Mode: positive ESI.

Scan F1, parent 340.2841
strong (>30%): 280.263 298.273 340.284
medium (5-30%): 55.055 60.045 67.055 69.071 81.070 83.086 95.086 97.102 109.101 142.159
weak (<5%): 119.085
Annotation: Likely formula C20H37NO3 ([M+H]+, ion C20H38NO3+). Observed at 38.4 min.

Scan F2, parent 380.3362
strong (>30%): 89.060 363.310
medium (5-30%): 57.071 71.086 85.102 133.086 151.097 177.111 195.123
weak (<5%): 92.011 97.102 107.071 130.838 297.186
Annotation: Likely 3,6,9,12-Tetraoxatetracosan-1-ol, CCCCCCCCCCCCOCCOCCOCCOCCO or a close isomer (C20H42O5, [M+NH4]+). Class: Organooxygen compounds. Estimated probability 0.77. Observed at 38.4 min.
Possible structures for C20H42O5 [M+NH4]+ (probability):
  3,6,9,12-Tetraoxatetracosan-1-ol, CCCCCCCCCCCCOCCOCCOCCOCCO: 77%
  2-[2-[2-[2-(9-methylundecoxy)ethoxy]ethoxy]ethoxy]ethanol, CCC(C)CCCCCCCCOCCOCCOCCOCCO: 3%
  2-[2-[2-[2-(10-methylundecoxy)ethoxy]ethoxy]ethoxy]ethanol, CC(C)CCCCCCCCCOCCOCCOCCOCCO: 3%
  not listed: 17%

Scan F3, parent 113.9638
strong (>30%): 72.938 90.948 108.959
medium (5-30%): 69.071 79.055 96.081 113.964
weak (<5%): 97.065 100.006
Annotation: Reads as iron adduct ion (FeC2H4NO+). Estimated probability 0.97. Observed at 38.5 min.

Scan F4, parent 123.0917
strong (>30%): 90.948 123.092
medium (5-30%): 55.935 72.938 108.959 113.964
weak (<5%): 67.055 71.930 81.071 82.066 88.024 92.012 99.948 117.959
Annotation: Likely inorganic or metal-containing ion. This scan alone may not settle the call. Estimated probability 0.78. Observed at 38.5 min.

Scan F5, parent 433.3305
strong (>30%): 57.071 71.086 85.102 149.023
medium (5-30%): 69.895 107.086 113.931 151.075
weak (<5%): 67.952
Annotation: Likely formula C27H44O4 ([M+H]+, ion C27H45O4+). Class: Benzene and substituted derivatives. Estimated probability 0.92. Observed at 38.5 min.
Possible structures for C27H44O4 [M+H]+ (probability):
  CC(C)CCCCCCCOC(=O)c1ccccc1C(=O)OCCCCCCC(C)C: 14%
  2-O-decyl 1-O-nonyl benzene-1,2-dicarboxylate, CCCCCCCCCCOC(=O)c1ccccc1C(=O)OCCCCCCCCC: 9%
  not listed: 77%

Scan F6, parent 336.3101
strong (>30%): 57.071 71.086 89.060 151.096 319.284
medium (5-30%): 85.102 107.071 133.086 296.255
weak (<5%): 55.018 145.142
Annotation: Likely Triethylene Glycol Monododecyl Ether, CCCCCCCCCCCCOCCOCCOCCO or a close isomer (C18H38O4, [M+NH4]+). Class: Organooxygen compounds. Estimated probability 0.78. Observed at 38.5 min.
Possible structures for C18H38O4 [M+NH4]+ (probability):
  Triethylene Glycol Monododecyl Ether, CCCCCCCCCCCCOCCOCCOCCO: 78%
  2-[2-[2-(10-methylundecoxy)ethoxy]ethoxy]ethanol, CC(C)CCCCCCCCCOCCOCCOCCO: 3%
  not listed: 19%

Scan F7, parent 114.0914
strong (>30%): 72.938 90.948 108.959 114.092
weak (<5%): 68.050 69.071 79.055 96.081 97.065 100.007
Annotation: Tentative composition C6H12NO+. Much of the strong signal is not assigned to this ion. Observed at 38.5 min.

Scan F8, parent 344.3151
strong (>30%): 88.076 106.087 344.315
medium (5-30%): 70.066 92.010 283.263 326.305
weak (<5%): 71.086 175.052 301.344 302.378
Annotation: Main product ions: 106.087 C4H12NO2+, 88.076 C4H10NO+, 70.066 C4H8N+. Likely N,N-bis(2-hydroxyethyl)hexadecanamide, CCCCCCCCCCCCCCCC(=O)N(CCO)CCO or a close isomer (C20H41NO3, [M+H]+). Class: Fatty Acyls. Estimated probability 0.77. Observed at 38.6 min.
Possible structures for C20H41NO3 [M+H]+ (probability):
  N,N-bis(2-hydroxyethyl)hexadecanamide, CCCCCCCCCCCCCCCC(=O)N(CCO)CCO: 77%
  not listed: 23%

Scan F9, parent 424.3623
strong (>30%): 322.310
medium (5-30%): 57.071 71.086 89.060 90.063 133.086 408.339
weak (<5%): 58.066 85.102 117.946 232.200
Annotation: Tentative composition C22H50NO6+. Observed at 38.6 min.

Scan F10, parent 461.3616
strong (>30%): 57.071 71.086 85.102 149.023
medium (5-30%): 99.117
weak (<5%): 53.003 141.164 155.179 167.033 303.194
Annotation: [M+H]+ of C29H48O4; a weak lead is CC(C)CCCCCCCCOC(=O)c1ccccc1C(=O)OCCCCCCCC(C)C or something close to it. Class: Benzene and substituted derivatives. Estimated probability 0.51. Observed at 38.7 min.
Possible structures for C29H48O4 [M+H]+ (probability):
  CC(C)CCCCCCCCOC(=O)c1ccccc1C(=O)OCCCCCCCC(C)C: 16%
  1-O-decyl 2-O-undecyl benzene-1,2-dicarboxylate, CCCCCCCCCCCOC(=O)c1ccccc1C(=O)OCCCCCCCCCC: 8%
  CC(C)CCCCCCCCCCOC(=O)c1ccccc1C(=O)OCCCCCC(C)C: 5%
  1-O-decyl 2-O-(9-methyldecyl) benzene-1,2-dicarboxylate, CCCCCCCCCCOC(=O)c1ccccc1C(=O)OCCCCCCCCC(C)C: 4%
  2-O-(8-methylnonyl) 1-O-undecyl benzene-1,2-dicarboxylate, CCCCCCCCCCCOC(=O)c1ccccc1C(=O)OCCCCCCCC(C)C: 3%
  not listed: 64%

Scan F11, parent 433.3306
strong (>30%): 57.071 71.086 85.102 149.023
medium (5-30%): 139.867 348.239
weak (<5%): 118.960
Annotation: Fragment formulas: 149.023 C8H5O3+, 71.086 C5H11+. Likely formula C27H44O4 ([M+H]+, ion C27H45O4+). Class: Benzene and substituted derivatives. Estimated probability 0.92. Observed at 38.7 min.
Possible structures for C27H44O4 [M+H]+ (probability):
  CC(C)CCCCCCCOC(=O)c1ccccc1C(=O)OCCCCCCC(C)C: 14%
  2-O-decyl 1-O-nonyl benzene-1,2-dicarboxylate, CCCCCCCCCCOC(=O)c1ccccc1C(=O)OCCCCCCCCC: 9%
  not listed: 77%

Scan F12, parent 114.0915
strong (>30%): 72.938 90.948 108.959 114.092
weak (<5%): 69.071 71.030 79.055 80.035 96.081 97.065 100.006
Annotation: Tentative composition C6H12NO+. Much of the strong signal is not assigned to this ion. Observed at 38.7 min.

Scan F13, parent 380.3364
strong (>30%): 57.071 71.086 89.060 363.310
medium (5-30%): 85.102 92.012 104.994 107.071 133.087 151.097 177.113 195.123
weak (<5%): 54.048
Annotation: Likely 3,6,9,12-Tetraoxatetracosan-1-ol, CCCCCCCCCCCCOCCOCCOCCOCCO or a close isomer (C20H42O5, [M+NH4]+). Class: Organooxygen compounds. Estimated probability 0.77. Observed at 38.8 min.
Possible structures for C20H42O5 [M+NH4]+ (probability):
  3,6,9,12-Tetraoxatetracosan-1-ol, CCCCCCCCCCCCOCCOCCOCCOCCO: 77%
  2-[2-[2-[2-(9-methylundecoxy)ethoxy]ethoxy]ethoxy]ethanol, CCC(C)CCCCCCCCOCCOCCOCCOCCO: 3%
  2-[2-[2-[2-(10-methylundecoxy)ethoxy]ethoxy]ethoxy]ethanol, CC(C)CCCCCCCCCOCCOCCOCCOCCO: 3%
  not listed: 17%

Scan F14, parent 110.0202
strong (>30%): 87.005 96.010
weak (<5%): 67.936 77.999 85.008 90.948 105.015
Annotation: Reads as magnesium adduct ion (MgC2H4N3O+). Estimated probability 0.92. Observed at 38.8 min.

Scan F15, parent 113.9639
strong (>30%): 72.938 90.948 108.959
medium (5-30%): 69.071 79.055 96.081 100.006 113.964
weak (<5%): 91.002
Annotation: Reads as iron adduct ion (FeC2H4NO+). Estimated probability 0.97. Observed at 38.8 min.

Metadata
Instrument: Q Exactive
Sample: method: iterative inclusion list acquisition; material: sewage sludge
Project: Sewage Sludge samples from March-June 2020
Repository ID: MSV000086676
